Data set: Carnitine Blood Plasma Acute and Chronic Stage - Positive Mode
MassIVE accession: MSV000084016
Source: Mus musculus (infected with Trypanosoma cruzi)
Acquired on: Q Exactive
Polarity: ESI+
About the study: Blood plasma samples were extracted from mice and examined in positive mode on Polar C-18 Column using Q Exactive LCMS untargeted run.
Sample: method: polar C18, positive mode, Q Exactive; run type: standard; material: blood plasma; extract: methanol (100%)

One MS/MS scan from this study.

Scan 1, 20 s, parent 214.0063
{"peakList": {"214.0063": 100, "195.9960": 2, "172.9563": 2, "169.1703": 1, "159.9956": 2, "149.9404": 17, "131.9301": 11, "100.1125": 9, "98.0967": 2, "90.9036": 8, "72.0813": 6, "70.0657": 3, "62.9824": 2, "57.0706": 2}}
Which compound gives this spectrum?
No annotation.
